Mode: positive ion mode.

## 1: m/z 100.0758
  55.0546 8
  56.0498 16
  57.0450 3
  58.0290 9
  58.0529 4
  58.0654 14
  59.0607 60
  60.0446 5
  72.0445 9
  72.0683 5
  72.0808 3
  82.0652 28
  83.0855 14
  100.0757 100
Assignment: Composition C5H10NO+; not identified further. Confidence 0.99. Elutes at 10.4 min.
Peaks: 55.0546: C4H7+ | 56.0498: C3H6N+ | 58.0290: C2H4NO+ | 58.0654: C3H8N+ | 60.0446: C2H6NO+ | 72.0445: C3H6NO+ | 72.0808: C4H10N+ | 82.0652: C5H8N+ | 100.0757: precursor

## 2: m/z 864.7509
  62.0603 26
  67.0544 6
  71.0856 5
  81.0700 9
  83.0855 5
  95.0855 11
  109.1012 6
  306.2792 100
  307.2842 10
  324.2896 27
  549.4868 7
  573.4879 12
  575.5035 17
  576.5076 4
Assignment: Small ions: 109.1012 C8H13+, 95.0855 C7H11+, 81.0700 C6H9+, 67.0544 C5H7+, 62.0603 C2H8NO+. Elutes at 10.4 min.

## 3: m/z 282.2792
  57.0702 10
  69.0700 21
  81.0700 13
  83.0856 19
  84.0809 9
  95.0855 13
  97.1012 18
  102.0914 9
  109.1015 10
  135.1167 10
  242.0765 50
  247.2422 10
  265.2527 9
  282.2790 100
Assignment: Composition C18H36NO+; not identified further. Confidence 0.99. Elutes at 10.4 min.
Peaks: 57.0702: C4H9+ | 69.0700: C5H9+ | 81.0700: C6H9+ | 83.0856: C6H11+ | 84.0809: C5H10N+ | 95.0855: C7H11+ | 97.1012: C7H13+ | 102.0914: C5H12NO+ | 109.1015: C8H13+ | 135.1167: C10H15+ | 247.2422: C18H31+ | 265.2527: C18H33O+ | 282.2790: precursor

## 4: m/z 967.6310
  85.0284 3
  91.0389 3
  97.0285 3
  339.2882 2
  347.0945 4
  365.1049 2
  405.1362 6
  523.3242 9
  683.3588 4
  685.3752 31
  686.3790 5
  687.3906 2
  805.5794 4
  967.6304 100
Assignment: Losses from the precursor: C6H10O5 to 805.5794. Small ions: 97.0285 C5H5O2+, 91.0389 C3H7O3+, 85.0284 C4H5O2+. Elutes at 10.5 min.

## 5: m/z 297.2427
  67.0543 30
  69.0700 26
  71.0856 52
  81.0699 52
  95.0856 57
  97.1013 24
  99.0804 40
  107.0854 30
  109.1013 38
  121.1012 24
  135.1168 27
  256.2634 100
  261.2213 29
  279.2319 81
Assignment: Composition C18H33O3+; not identified further. Confidence 1.00. Elutes at 10.5 min.
Peaks: 67.0543: C5H7+ | 69.0700: C5H9+ | 71.0856: C5H11+ | 81.0699: C6H9+ | 95.0856: C7H11+ | 97.1013: C7H13+ | 99.0804: C6H11O+ | 107.0854: C8H11+ | 109.1013: C8H13+ | 121.1012: C9H13+ | 135.1168: C10H15+ | 261.2213: C18H29O+ | 279.2319: C18H31O2+

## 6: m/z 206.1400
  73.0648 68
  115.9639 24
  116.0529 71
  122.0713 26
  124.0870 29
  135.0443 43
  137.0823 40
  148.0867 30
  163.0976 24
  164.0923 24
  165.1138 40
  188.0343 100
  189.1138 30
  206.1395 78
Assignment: Best ion formula, uncertain: C10H16N5+. This ion alone may not settle the call. Confidence 0.70. Elutes at 10.5 min.
Peaks: 122.0713: C6H8N3+ | 124.0870: C6H10N3+ | 137.0823: C6H9N4+ | 148.0867: C8H10N3+ | 163.0976: C8H11N4+ | 164.0923: C7H10N5+ | 165.1138: C8H13N4+ | 189.1138: C10H13N4+ | 206.1395: precursor

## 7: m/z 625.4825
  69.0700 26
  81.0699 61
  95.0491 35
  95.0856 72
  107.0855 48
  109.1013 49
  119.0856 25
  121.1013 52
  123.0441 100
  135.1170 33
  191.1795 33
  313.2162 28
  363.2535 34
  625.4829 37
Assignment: Composition C40H65O5+; not identified further. This scan alone may not settle the call. Confidence 0.91. Elutes at 10.5 min.
Peaks: 69.0700: C5H9+ | 81.0699: C6H9+ | 95.0491: C6H7O+ | 95.0856: C7H11+ | 107.0855: C8H11+ | 109.1013: C8H13+ | 119.0856: C9H11+ | 121.1013: C9H13+ | 123.0441: C7H7O2+ | 135.1170: C10H15+ | 191.1795: C14H23+ | 313.2162: C21H29O2+ | 363.2535: C22H35O4+ | 625.4829: precursor

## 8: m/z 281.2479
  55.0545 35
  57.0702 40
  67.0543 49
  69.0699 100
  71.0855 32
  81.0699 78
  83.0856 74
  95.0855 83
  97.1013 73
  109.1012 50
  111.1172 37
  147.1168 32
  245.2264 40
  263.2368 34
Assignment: Losses from the precursor: H2O to 263.2368, 2 H2O to 245.2264. Small ions: 111.1172 C8H15+, 109.1012 C8H13+, 97.1013 C7H13+, 95.0855 C7H11+, 83.0856 C6H11+, 81.0699 C6H9+, 71.0855 C5H11+, 69.0699 C5H9+, 67.0543 C5H7+, 57.0702 C4H9+, 55.0545 C4H7+. Elutes at 10.6 min.

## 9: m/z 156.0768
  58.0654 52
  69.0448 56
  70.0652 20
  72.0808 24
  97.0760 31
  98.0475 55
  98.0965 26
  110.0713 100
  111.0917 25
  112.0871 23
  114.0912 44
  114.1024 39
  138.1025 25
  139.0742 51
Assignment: [M+H]+ of C6H9N3O2; best candidate, uncertain: histidine, NC(Cc1c[nH]cn1)C(=O)O. Confidence 0.58. Elutes at 10.6 min.
Peaks: 58.0654: C3H8N+ | 69.0448: C3H5N2+ | 70.0652: C4H8N+ | 72.0808: C4H10N+ | 97.0760: C5H9N2+ | 110.0713: C5H8N3+ | 112.0871: C5H10N3+ | 139.0742: C6H9N3O+•
Candidates for C6H9N3O2 [M+H]+, with the chance of each: histidine, NC(Cc1c[nH]cn1)C(=O)O, p=0.58 | not listed, p=0.42

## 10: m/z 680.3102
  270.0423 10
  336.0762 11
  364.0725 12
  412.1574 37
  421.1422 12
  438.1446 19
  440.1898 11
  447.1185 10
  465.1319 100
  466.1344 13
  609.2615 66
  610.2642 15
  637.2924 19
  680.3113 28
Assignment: Unassigned. Elutes at 10.6 min.

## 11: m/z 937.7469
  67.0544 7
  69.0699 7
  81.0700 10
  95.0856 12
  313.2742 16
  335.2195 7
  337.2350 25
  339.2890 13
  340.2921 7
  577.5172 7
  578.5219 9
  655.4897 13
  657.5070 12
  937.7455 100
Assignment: Best ion formula, uncertain: C57H102NaO8+. Elutes at 10.6 min.
Peaks: 67.0544: C5H7+ | 69.0699: C5H9+ | 81.0700: C6H9+ | 95.0856: C7H11+ | 313.2742: C19H37O3+ | 335.2195: C18H32NaO4+ | 337.2350: C18H34NaO4+ | 339.2890: C21H39O3+ | 577.5172: C35H70NaO4+ | 655.4897: C39H68NaO6+ | 937.7455: precursor

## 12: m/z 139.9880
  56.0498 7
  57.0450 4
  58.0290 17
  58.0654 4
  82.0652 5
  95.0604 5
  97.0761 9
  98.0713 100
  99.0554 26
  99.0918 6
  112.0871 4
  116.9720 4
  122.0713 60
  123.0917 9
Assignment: No confident match or formula. Elutes at 10.6 min.

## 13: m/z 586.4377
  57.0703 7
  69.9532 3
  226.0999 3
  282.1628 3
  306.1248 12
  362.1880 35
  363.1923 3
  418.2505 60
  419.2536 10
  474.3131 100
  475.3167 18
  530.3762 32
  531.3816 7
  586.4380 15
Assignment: Ion C36H61NO3P+, likely [M+H]+ of C36H60NO3P; structure open. Confidence 0.83. Elutes at 10.6 min.
Peaks: 57.0703: C4H9+ | 306.1248: C16H21NO3P+ | 362.1880: C20H29NO3P+ | 418.2505: C24H37NO3P+ | 474.3131: C28H45NO3P+ | 530.3762: C32H53NO3P+ | 586.4380: precursor
Candidates for C36H60NO3P [M+H]+, with the chance of each: CCCCN(CCCC)P(=O)(Oc1ccc(C(C)(C)C)cc1C(C)(C)C)Oc1ccc(C(C)(C)C)cc1C(C)(C)C (in silico), p=0.11 | CC(C)(C)c1cc(C(C)(C)C)c(OP(N)(=O)Oc2c(C(C)(C)C)cc(C(C)(C)C)cc2C(C)(C)C)c(C(C)(C)C)c1 (in silico), p=0.03 | not listed, p=0.86

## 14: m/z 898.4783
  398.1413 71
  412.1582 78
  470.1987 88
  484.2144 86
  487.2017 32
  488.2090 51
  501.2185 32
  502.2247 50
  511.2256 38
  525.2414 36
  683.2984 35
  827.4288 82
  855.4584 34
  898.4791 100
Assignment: No annotation. Elutes at 10.7 min.

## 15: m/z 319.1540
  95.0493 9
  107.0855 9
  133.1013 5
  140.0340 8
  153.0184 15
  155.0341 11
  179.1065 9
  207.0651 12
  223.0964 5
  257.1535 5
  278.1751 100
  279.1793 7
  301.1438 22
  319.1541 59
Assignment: Ion C18H23O5+, likely [M+H]+ of C18H22O5; structure open. Elutes at 10.7 min.

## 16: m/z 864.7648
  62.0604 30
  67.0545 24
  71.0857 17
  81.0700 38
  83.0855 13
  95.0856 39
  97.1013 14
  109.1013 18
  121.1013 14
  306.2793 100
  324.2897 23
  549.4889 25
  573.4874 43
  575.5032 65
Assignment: Best ion formula, uncertain: C53H102NO7+. Confidence 0.61. Elutes at 10.7 min.
Peaks: 67.0545: C5H7+ | 71.0857: C5H11+ | 81.0700: C6H9+ | 83.0855: C6H11+ | 95.0856: C7H11+ | 97.1013: C7H13+ | 109.1013: C8H13+ | 121.1013: C9H13+ | 306.2793: C20H36NO+ | 324.2897: C20H38NO2+ | 549.4889: C35H65O4+ | 575.5032: C37H67O4+

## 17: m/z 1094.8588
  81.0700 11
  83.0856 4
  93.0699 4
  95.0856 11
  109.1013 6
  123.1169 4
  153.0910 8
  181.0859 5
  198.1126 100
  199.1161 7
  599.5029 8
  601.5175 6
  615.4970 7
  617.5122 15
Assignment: Small ions: 109.1013 C8H13+, 95.0856 C7H11+, 81.0700 C6H9+. Elutes at 10.7 min.

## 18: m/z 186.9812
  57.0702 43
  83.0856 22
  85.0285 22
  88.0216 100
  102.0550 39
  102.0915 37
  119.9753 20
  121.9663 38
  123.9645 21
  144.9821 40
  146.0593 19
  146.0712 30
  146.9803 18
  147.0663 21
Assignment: Likely inorganic or metal-containing ion. This scan alone may not settle the call. Confidence 0.78. Elutes at 10.7 min.

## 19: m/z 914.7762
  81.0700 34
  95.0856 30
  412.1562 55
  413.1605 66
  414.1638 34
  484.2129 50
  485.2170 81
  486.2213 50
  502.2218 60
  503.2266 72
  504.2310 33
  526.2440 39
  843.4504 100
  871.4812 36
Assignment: Best ion formula, uncertain: C57H102NO7+. What was isolated is the M+2 isotope of that ion. Elutes at 10.7 min.

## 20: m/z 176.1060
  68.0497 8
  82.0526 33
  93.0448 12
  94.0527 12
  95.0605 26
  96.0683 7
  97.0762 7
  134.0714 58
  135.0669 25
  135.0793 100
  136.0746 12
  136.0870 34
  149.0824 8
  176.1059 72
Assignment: Small ions: 149.0824 C7H9N4+, 136.0870 C7H10N3+, 135.0669 C6H7N4+, 134.0714 C7H8N3+, 68.0497 C4H6N+. Elutes at 10.7 min.

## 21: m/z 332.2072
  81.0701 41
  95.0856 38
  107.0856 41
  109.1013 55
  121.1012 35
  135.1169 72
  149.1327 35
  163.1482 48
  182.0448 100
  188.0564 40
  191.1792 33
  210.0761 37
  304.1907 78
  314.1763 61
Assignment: Best ion formula, uncertain: C16H30NO6+. This scan alone may not settle the call. Confidence 0.79. Elutes at 10.7 min.
Peaks: 81.0701: C6H9+ | 95.0856: C7H11+ | 107.0856: C8H11+ | 109.1013: C8H13+ | 121.1012: C9H13+ | 135.1169: C10H15+ | 149.1327: C11H17+ | 163.1482: C12H19+ | 182.0448: C8H8NO4+ | 188.0564: C7H10NO5+ | 191.1792: C14H23+

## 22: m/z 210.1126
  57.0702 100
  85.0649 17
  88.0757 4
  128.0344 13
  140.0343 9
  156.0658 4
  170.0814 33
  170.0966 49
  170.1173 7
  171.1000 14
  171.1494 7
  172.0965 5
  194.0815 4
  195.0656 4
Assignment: Best ion formula, uncertain: C11H16NO3+. Confidence 0.64. Elutes at 10.7 min.
Peaks: 57.0702: C4H9+ | 85.0649: C5H9O+ | 88.0757: C4H10NO+ | 128.0344: C5H6NO3+ | 140.0343: C6H6NO3+ | 156.0658: C7H10NO3+ | 170.0814: C8H12NO3+ | 172.0965: C8H14NO3+ | 194.0815: C10H12NO3+

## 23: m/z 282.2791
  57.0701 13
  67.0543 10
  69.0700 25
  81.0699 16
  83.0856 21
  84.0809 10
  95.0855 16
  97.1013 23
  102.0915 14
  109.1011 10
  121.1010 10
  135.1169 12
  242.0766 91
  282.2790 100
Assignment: Composition C18H36NO+; not identified further. Likely class: Fatty Acyls. Confidence 0.99. Elutes at 10.8 min.
Peaks: 57.0701: C4H9+ | 67.0543: C5H7+ | 69.0700: C5H9+ | 81.0699: C6H9+ | 83.0856: C6H11+ | 84.0809: C5H10N+ | 95.0855: C7H11+ | 97.1013: C7H13+ | 102.0915: C5H12NO+ | 109.1011: C8H13+ | 121.1010: C9H13+ | 135.1169: C10H15+ | 282.2790: precursor

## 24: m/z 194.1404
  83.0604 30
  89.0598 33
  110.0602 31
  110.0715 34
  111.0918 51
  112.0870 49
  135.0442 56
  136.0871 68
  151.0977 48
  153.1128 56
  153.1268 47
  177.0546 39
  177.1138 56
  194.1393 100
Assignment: Composition C9H16N5+; not identified further. This scan alone may not settle the call. Confidence 0.98. Elutes at 10.8 min.
Peaks: 83.0604: C4H7N2+ | 110.0715: C5H8N3+ | 111.0918: C6H11N2+ | 112.0870: C5H10N3+ | 136.0871: C7H10N3+ | 151.0977: C7H11N4+ | 153.1128: C7H13N4+ | 194.1393: precursor

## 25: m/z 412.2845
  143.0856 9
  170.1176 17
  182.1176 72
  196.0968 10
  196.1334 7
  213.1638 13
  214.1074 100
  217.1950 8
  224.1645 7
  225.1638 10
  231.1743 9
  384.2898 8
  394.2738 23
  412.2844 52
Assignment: Composition C26H38NO3+; not identified further. Confidence 0.99. Elutes at 10.8 min.
Peaks: 143.0856: C11H11+ | 170.1176: C9H16NO2+ | 182.1176: C10H16NO2+ | 196.0968: C10H14NO3+ | 196.1334: C11H18NO2+ | 213.1638: C16H21+ | 217.1950: C16H25+ | 224.1645: C13H22NO2+ | 225.1638: C17H21+ | 231.1743: C16H23O+ | 384.2898: C25H38NO2+ | 394.2738: C26H36NO2+ | 412.2844: precursor

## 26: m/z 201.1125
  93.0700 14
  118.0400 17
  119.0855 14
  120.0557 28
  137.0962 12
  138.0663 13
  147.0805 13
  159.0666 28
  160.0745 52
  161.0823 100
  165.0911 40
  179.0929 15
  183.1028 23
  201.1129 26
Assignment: Ion C10H17O4+, likely [M+H]+ of C10H16O4; structure open. Elutes at 10.8 min.

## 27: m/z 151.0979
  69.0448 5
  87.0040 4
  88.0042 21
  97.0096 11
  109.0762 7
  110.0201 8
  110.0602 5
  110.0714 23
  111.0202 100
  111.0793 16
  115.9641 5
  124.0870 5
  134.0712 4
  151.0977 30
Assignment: Best ion formula, uncertain: C7H11N4+. Some main peaks are unassigned, so the spectrum may be mixed. Elutes at 10.9 min.

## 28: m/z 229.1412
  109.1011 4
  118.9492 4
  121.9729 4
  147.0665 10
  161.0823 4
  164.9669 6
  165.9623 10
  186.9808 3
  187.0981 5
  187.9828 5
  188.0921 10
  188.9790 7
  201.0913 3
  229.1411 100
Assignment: Best ion formula, uncertain: C10H22NaO4+. This ion alone may not settle the call. Elutes at 10.9 min.

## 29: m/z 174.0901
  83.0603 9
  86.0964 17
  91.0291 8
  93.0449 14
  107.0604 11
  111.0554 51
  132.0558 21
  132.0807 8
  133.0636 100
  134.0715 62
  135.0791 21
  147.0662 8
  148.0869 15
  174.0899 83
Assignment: Small ions: 147.0662 C7H7N4+, 134.0715 C7H8N3+, 132.0807 C9H10N+, 132.0558 C7H6N3+, 107.0604 C6H7N2+, 86.0964 C5H12N+. Elutes at 10.9 min.

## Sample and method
Source: Alternaria
Mass spectrometer: Q Exactive
Study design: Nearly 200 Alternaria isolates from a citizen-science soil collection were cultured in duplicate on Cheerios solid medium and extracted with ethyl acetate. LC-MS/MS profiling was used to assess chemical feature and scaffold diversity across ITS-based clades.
Extract: ethyl acetate
Method: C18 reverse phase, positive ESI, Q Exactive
Time: 3 weeks
Material: fungal culture extract
Title: Chemical and Genetic Fungal Diversity
Accession: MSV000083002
